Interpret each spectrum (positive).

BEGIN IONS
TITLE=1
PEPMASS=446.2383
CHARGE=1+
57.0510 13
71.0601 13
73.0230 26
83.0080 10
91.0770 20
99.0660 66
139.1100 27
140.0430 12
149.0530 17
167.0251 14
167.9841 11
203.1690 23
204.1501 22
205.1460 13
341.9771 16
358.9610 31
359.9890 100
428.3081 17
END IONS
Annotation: No confident formula. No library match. It comes off at 22.6 min.

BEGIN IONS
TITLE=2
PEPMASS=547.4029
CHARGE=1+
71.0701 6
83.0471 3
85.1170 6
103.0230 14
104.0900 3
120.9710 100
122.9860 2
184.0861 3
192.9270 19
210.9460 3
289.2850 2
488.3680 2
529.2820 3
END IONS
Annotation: Tentative composition C30H59O6S+. A better scan would help confirm this. Much of the strong signal is not assigned to this ion. It comes off at 22.7 min.

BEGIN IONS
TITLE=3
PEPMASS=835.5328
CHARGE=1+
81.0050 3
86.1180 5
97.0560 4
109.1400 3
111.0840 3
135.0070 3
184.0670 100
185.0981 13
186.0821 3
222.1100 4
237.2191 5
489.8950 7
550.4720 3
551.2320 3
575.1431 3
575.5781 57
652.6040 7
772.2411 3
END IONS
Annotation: Tentative composition C48H76NaO10+. Much of the strong signal is not assigned to this ion. It comes off at 22.7 min.

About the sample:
Source: Homo sapiens
Instrument: Orbitrap Eclipse
Study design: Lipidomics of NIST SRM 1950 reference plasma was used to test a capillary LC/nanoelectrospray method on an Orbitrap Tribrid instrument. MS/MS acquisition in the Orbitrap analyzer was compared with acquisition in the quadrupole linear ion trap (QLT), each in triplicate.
This injection: material: plasma (NIST SRM 1950 reference material); method: MS/MS in quadrupole linear ion trap
Dataset: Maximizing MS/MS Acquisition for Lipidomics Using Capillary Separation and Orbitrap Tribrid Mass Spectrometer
Keywords: lipidomics, nanoLC, tribrid instrument
MassIVE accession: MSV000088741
